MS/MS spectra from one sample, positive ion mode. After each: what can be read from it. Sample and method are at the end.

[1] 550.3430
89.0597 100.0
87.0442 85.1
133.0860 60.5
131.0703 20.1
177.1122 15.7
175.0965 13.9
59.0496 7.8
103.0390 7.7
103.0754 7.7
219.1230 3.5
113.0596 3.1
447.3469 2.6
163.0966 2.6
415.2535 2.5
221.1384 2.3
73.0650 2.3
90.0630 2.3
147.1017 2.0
Ion C23H52NO13+, likely [M+NH4]+ of C23H48O13; structure open. Estimated probability 0.88. It comes off at 173 s.
Peak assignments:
- 177.1122: C8H17O4+
- 175.0965: C8H15O4+
- 131.0703: C6H11O3+
- 103.0754: C5H11O2+
- 103.0390: C4H7O3+
- 89.0597: C4H9O2+
- 87.0442: C4H7O2+
- 59.0496: C3H7O+

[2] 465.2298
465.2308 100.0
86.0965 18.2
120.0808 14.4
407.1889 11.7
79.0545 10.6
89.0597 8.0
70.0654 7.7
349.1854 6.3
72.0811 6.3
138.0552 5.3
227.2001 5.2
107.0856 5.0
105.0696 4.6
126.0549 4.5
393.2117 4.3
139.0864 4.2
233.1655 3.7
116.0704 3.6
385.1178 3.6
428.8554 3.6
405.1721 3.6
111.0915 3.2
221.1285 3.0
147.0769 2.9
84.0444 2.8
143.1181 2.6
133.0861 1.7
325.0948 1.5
Fragments with one fitting formula: 143.1181 C7H15N2O+, 139.0864 C7H11N2O+, 138.0552 C7H8NO2+, 126.0549 C6H8NO2+, 120.0808 C8H10N+, 116.0704 C5H10NO2+, 111.0915 C6H11N2+, 107.0856 C8H11+, 105.0696 C8H9+, 89.0597 C4H9O2+, 86.0965 C5H12N+, 84.0444 C4H6NO+, 79.0545 C6H7+, 72.0811 C4H10N+, 70.0654 C4H8N+. It comes off at 168 s.

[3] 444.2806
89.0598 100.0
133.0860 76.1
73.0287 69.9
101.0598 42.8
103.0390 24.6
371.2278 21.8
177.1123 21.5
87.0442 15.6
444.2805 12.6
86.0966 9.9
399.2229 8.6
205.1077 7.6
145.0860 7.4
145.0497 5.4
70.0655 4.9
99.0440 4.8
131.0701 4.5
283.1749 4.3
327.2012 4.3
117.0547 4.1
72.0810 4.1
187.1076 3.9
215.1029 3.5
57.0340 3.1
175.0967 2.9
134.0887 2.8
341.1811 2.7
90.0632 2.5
Best ion formula, uncertain: C19H42NO10+. Estimated probability 0.61. It comes off at 167 s.
Chance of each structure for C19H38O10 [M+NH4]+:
- CCOC(=O)CCOCCOCCOCCOCCOCCOCCOCCO 45%
- other 55%
Peak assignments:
- 444.2805: C19H42NO10+ precursor
- 399.2229: C17H35O10+ (C2H7N lost)
- 371.2278: C16H35O9+ (C3H7NO lost)
- 327.2012: C14H31O8+ (C5H11NO2 lost)
- 283.1749: C12H27O7+ (C7H15NO3 lost)
- 205.1077: C9H17O5+
- 177.1123: C8H17O4+
- 145.0860: C7H13O3+
- 145.0497: C6H9O4+
- 131.0701: C6H11O3+
- 117.0547: C5H9O3+
- 103.0390: C4H7O3+
- 101.0598: C5H9O2+
- 99.0440: C5H7O2+
- 89.0598: C4H9O2+
- 87.0442: C4H7O2+
- 73.0287: C3H5O2+

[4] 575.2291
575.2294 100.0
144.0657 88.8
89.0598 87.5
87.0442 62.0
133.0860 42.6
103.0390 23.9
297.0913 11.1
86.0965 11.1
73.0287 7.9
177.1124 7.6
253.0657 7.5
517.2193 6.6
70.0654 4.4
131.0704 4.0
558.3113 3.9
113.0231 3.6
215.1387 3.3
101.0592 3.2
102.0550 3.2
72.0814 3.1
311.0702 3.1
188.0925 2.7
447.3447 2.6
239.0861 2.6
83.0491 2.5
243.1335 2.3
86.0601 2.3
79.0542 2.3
Ranked ion formulas (unconfirmed): C21H39N2O16+ (score 0.77, explains 94%). If C21H39N2O16+: assigned ions: 177.1124 C8H17O4+, 144.0657 C6H10NO3+, 131.0704 C6H11O3+, 113.0231 C5H5O3+, 103.0390 C4H7O3+, 89.0598 C4H9O2+, 87.0442 C4H7O2+, 86.0965 C5H12N+, 73.0287 C3H5O2+, 70.0654 C4H8N+. It comes off at 174 s.

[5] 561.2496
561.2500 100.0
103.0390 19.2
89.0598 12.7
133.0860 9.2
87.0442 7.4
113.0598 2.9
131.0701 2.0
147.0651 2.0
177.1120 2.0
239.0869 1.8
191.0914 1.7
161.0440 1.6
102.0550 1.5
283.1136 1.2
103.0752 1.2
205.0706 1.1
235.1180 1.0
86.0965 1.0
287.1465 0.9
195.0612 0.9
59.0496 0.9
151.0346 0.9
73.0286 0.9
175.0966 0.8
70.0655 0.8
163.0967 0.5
Ranked ion formulas (unconfirmed): C21H41N2O15+ (score 0.81, explains 97%). If C21H41N2O15+: fragment formulas: 283.1136 C9H19N2O8+, 239.0869 C7H15N2O7+, 235.1180 C10H19O6+, 205.0706 C8H13O6+, 195.0612 C5H11N2O6+, 191.0914 C8H15O5+, 177.1120 C8H17O4+, 175.0966 C8H15O4+, 161.0440 C6H9O5+, 151.0346 C3H7N2O5+, 147.0651 C6H11O4+, 131.0701 C6H11O3+, 113.0598 C6H9O2+, 103.0752 C5H11O2+, 103.0390 C4H7O3+, 102.0550 C4H8NO2+, 89.0598 C4H9O2+, 87.0442 C4H7O2+, 86.0965 C5H12N+, 73.0286 C3H5O2+, 70.0655 C4H8N+, 59.0496 C3H7O+. It comes off at 174 s.

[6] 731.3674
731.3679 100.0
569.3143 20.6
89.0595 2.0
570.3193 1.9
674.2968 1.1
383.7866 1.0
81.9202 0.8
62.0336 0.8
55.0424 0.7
Ion C30H60NaO18+, likely [M+Na]+ of C30H60O18; structure open. Estimated probability 0.75. It comes off at 167 s.
Chance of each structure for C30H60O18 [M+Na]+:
- OCCOCCOCCOCCOCCOCCOCCOCCOCCOCCOCCOCCOC1OC(CO)C(O)C(O)C1O (in silico) 16%
- other 84%
Peak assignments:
- 731.3679: C30H60NaO18+ precursor
- 569.3143: C24H50NaO13+ (C6H10O5 lost)
- 89.0595: C4H9O2+

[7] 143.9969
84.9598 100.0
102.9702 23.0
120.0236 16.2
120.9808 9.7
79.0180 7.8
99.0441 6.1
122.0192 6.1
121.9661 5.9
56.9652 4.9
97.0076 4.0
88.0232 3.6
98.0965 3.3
Reads as inorganic or metal-containing ion. Estimated probability 0.80. It comes off at 174 s.

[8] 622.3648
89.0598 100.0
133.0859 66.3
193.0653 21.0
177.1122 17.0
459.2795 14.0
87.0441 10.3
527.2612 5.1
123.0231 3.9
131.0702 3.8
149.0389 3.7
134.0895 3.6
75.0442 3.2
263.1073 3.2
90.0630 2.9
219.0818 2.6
Ion C26H56NO15+, likely [M+NH4]+ of C26H52O15; structure open. Estimated probability 0.83. It comes off at 170 s.
Chance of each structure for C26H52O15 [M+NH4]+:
- CC1OC(OCCOCCOCCOCCOCCOCCOCCOCCOCCOCCO)C(O)C(O)C1O (in silico) 8%
- O=C(CO)OCCOCCOCCOCCOCCOCCOCCOCCOCCOCCOCCOCCO 4%
- O=C(CCOCCOCCOCCOCCOCCOCCOCCOCCOCCOCCO)OCC(O)CO (in silico) 3%
- other 85%
Peak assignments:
- 459.2795: C20H43O11+ (C6H13NO4 lost)
- 193.0653: C14H9O+
- 177.1122: C8H17O4+
- 89.0598: C4H9O2+
- 87.0441: C4H7O2+

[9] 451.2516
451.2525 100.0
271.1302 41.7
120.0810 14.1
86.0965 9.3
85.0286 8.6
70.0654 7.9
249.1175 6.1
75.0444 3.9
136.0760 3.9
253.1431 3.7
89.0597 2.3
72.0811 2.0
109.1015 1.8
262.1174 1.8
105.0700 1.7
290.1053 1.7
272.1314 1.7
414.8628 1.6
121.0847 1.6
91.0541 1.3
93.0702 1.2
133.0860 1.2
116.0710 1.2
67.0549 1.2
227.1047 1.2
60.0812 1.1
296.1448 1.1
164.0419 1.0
Fragments with one fitting formula: 136.0760 C8H10NO+, 120.0810 C8H10N+, 89.0597 C4H9O2+, 86.0965 C5H12N+, 85.0286 C4H5O2+, 75.0444 C3H7O2+, 70.0654 C4H8N+. It comes off at 169 s.

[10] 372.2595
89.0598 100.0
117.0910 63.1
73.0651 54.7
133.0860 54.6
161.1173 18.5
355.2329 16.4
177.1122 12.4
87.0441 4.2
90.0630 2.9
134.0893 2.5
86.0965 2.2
[M+NH4]+ of C16H34O8, probably CCOCCOCCOCCOCCOCCOCCOCCO. Likely class: Organooxygen compounds. Estimated probability 0.73. It comes off at 175 s.
Chance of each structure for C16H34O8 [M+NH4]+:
- CCOCCOCCOCCOCCOCCOCCOCCO 73%
- other 27%
Peak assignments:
- 355.2329: C16H35O8+ (NH3 lost)
- 177.1122: C8H17O4+ (C8H21NO4 lost)
- 161.1173: C8H17O3+
- 117.0910: C6H13O2+
- 89.0598: C4H9O2+
- 87.0441: C4H7O2+
- 73.0651: C4H9O+

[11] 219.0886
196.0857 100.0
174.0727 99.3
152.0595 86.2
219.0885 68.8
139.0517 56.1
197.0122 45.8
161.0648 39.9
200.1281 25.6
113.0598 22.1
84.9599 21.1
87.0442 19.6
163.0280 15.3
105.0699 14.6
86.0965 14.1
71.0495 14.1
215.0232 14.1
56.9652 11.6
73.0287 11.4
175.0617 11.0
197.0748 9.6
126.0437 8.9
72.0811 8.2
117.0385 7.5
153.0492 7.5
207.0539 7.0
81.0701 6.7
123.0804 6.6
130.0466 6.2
Fragments with one fitting formula: 123.0804 C8H11O+, 113.0598 C6H9O2+, 87.0442 C4H7O2+, 86.0965 C5H12N+, 81.0701 C6H9+, 73.0287 C3H5O2+, 72.0811 C4H10N+, 71.0495 C4H7O+. It comes off at 168 s.

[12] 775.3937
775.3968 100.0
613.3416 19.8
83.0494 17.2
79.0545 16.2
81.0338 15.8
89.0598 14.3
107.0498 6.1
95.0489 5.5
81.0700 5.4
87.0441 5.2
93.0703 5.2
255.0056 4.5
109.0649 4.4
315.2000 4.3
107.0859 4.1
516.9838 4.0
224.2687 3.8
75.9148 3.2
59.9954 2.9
Mass differences fit C6H10O5 to 613.3416. Fragments with one fitting formula: 109.0649 C7H9O+, 107.0859 C8H11+, 107.0498 C7H7O+, 93.0703 C7H9+, 89.0598 C4H9O2+, 87.0441 C4H7O2+, 83.0494 C5H7O+, 81.0700 C6H9+, 81.0338 C5H5O+, 79.0545 C6H7+. It comes off at 173 s.

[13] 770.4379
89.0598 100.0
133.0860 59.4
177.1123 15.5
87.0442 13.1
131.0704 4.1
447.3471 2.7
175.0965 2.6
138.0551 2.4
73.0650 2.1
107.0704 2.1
Fragments with one fitting formula: 89.0598 C4H9O2+, 87.0442 C4H7O2+. It comes off at 172 s.

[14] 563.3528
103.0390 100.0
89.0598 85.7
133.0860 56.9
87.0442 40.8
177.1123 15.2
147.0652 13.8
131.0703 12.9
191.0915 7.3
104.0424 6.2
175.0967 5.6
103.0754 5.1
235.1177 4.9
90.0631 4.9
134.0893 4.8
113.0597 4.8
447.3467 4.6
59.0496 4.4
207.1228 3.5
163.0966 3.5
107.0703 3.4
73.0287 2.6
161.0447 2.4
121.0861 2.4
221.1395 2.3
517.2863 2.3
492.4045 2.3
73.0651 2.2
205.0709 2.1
Fragments with one fitting formula: 131.0703 C6H11O3+, 103.0754 C5H11O2+, 103.0390 C4H7O3+, 89.0598 C4H9O2+, 87.0442 C4H7O2+. It comes off at 173 s.

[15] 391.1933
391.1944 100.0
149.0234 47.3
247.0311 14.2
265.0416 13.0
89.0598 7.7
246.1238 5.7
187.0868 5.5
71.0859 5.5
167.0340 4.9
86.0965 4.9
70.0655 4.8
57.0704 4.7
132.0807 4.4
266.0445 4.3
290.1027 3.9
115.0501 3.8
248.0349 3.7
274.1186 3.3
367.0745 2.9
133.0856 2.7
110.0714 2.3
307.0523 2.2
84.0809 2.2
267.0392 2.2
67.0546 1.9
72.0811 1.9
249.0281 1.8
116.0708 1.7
Fragments with one fitting formula: 132.0807 C9H10N+, 115.0501 C4H7N2O2+, 89.0598 C4H9O2+, 86.0965 C5H12N+, 71.0859 C5H11+, 70.0655 C4H8N+, 57.0704 C4H9+. It comes off at 169 s.

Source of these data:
Source: Homo sapiens
Instrument: Q Exactive
Study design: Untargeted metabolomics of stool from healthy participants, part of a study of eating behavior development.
Method: C18 RP-UHPLC, Q Exactive, positive mode
Material: stool
Extract: ethanol-water (9:1)
Clinical group: healthy
Title: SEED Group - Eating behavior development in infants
Keywords: Metabolomics
